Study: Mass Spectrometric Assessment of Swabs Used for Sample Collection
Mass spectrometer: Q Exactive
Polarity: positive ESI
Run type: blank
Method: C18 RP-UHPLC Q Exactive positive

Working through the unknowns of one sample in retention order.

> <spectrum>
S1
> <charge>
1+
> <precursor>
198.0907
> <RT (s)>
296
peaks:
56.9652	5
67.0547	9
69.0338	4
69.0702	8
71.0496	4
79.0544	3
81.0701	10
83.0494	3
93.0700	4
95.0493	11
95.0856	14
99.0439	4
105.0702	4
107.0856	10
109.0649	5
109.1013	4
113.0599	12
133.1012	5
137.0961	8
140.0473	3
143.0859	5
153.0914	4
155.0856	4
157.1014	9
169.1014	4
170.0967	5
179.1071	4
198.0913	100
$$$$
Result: Neutral losses: CO to 170.0967, HNCO to 155.0856. Fragments with one fitting formula: 170.0967 C12H12N+, 155.0856 C12H11+, 153.0914 C9H13O2+, 143.0859 C11H11+, 133.1012 C10H13+, 109.0649 C7H9O+, 107.0856 C8H11+, 105.0702 C8H9+, 95.0856 C7H11+, 95.0493 C6H7O+, 93.0700 C7H9+, 83.0494 C5H7O+, 81.0701 C6H9+, 79.0544 C6H7+, 71.0496 C4H7O+, 69.0702 C5H9+, 69.0338 C4H5O+, 67.0547 C5H7+.

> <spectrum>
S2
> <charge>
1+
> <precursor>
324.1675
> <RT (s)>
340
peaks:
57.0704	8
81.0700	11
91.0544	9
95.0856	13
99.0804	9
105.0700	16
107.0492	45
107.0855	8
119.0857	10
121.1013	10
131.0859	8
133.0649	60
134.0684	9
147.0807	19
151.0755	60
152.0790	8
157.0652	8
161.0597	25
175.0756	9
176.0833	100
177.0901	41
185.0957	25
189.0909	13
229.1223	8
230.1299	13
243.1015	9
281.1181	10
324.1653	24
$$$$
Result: Fragments with one fitting formula: 131.0859 C10H11+, 121.1013 C9H13+, 119.0857 C9H11+, 107.0855 C8H11+, 107.0492 C7H7O+, 105.0700 C8H9+, 99.0804 C6H11O+, 95.0856 C7H11+, 91.0544 C7H7+, 81.0700 C6H9+, 57.0704 C4H9+.

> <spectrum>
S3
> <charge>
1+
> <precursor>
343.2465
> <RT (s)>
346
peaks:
55.0547	10 "C4H7+"
57.0704	31 "C4H9+"
67.0546	7 "C5H7+"
69.0702	3
79.0544	8 "C6H7+"
81.0700	5 "C6H9+"
83.0857	9 "C6H11+"
95.0491	9 "C6H7O+"
95.0857	4
97.1012	19 "C7H13+"
105.0335	100 "C7H5O+"
106.0368	15
107.0855	10 "C8H11+"
109.1013	9 "C8H13+"
125.0961	16
127.1117	16 "C8H15O+"
143.1071	3
149.0598	55 "C9H9O2+"
150.0632	11
150.9841	6
199.1328	2
212.9846	5
239.0003	5
265.0160	4
267.0172	5
283.0264	9
284.0290	3
343.2486	12 "precursor"
$$$$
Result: Ion formula probably C19H35O5+. This scan alone may not settle the call. Confidence 0.53.

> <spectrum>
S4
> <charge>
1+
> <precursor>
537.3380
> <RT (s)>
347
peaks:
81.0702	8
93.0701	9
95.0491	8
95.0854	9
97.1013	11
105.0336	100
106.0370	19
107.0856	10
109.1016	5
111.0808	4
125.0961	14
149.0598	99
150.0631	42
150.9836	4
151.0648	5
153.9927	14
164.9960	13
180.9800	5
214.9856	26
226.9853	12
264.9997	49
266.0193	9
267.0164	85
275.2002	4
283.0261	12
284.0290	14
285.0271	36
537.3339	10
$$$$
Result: Fragments with one fitting formula: 107.0856 C8H11+, 97.1013 C7H13+, 95.0854 C7H11+, 95.0491 C6H7O+, 93.0701 C7H9+, 81.0702 C6H9+. Tentative formulas, best first: C26H53N2O5S2+ (score 0.08, explains 100%).

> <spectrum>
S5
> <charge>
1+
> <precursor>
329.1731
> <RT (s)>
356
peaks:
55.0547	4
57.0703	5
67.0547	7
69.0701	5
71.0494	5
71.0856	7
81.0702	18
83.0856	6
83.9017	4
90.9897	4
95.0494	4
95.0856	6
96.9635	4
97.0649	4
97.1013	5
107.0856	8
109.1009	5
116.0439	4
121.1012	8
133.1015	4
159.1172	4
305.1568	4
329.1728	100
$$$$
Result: Fragments with one fitting formula: 159.1172 C12H15+, 133.1015 C10H13+, 121.1012 C9H13+, 109.1009 C8H13+, 107.0856 C8H11+, 97.1013 C7H13+, 97.0649 C6H9O+, 95.0856 C7H11+, 95.0494 C6H7O+, 83.0856 C6H11+, 81.0702 C6H9+, 71.0856 C5H11+, 71.0494 C4H7O+, 69.0701 C5H9+, 67.0547 C5H7+, 57.0703 C4H9+, 55.0547 C4H7+. Tentative formulas, best first: C20H25O4+ (score 0.33, explains 83%).

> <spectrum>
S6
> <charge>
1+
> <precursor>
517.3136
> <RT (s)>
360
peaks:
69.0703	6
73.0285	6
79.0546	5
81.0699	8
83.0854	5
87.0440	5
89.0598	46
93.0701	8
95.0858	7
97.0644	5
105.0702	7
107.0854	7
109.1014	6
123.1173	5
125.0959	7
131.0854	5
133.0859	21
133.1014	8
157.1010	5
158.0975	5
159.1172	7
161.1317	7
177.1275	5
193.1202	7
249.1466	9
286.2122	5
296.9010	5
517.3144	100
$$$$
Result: Fragments with one fitting formula: 159.1172 C12H15+, 157.1010 C12H13+, 133.1014 C10H13+, 133.0859 C6H13O3+, 131.0854 C10H11+, 123.1173 C9H15+, 109.1014 C8H13+, 107.0854 C8H11+, 105.0702 C8H9+, 95.0858 C7H11+, 93.0701 C7H9+, 89.0598 C4H9O2+, 87.0440 C4H7O2+, 83.0854 C6H11+, 81.0699 C6H9+, 79.0546 C6H7+, 73.0285 C3H5O2+, 69.0703 C5H9+. Commonly read as 133.0859 (polyethylene glycol unit), 89.0598 (polyethylene glycol unit), though other structures fit. Tentative formulas, best first: C28H46NaO7+ (score 0.17, explains 91%).

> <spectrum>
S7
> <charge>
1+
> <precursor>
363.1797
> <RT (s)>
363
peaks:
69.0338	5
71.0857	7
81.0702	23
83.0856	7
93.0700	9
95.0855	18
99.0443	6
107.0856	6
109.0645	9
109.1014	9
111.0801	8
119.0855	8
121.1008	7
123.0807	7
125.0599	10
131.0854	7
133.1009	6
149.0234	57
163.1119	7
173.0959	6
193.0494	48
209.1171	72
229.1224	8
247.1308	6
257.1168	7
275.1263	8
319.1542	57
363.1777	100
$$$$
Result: Tentative formulas, best first: C20H27O6+ (score 0.86, explains 96%). If right, neutral C20H26O6, [M+H]+. Under C20H27O6+: peaks explained: 319.1542 C18H23O5+, 257.1168 C16H17O3+, 229.1224 C15H17O2+, 209.1171 C12H17O3+, 193.0494 C10H9O4+, 173.0959 C12H13O+, 163.1119 C11H15O+, 149.0234 C8H5O3+, 133.1009 C10H13+, 131.0854 C10H11+, 125.0599 C7H9O2+, 121.1008 C9H13+, 119.0855 C9H11+, 111.0801 C7H11O+, 109.1014 C8H13+, 109.0645 C7H9O+, 107.0856 C8H11+, 99.0443 C5H7O2+, 95.0855 C7H11+, 93.0700 C7H9+, 83.0856 C6H11+, 81.0702 C6H9+, 71.0857 C5H11+, 69.0338 C4H5O+.

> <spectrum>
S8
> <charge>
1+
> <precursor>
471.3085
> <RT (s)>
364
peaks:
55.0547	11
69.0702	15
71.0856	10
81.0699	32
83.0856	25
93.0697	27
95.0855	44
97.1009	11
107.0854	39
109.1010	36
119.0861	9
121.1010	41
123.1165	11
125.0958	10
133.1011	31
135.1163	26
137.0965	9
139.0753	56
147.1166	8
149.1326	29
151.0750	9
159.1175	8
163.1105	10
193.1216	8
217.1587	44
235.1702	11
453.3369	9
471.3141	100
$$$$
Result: Fragments with one fitting formula: 159.1175 C12H15+, 149.1326 C11H17+, 147.1166 C11H15+, 137.0965 C9H13O+, 135.1163 C10H15+, 133.1011 C10H13+, 123.1165 C9H15+, 121.1010 C9H13+, 119.0861 C9H11+, 109.1010 C8H13+, 107.0854 C8H11+, 97.1009 C7H13+, 95.0855 C7H11+, 93.0697 C7H9+, 83.0856 C6H11+, 81.0699 C6H9+, 71.0856 C5H11+, 69.0702 C5H9+, 55.0547 C4H7+. Tentative formulas, best first: C29H43O5+ (score 0.37, explains 97%). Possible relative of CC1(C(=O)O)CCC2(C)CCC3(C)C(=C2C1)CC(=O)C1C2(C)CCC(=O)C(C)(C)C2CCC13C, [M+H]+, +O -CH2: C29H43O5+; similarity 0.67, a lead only.
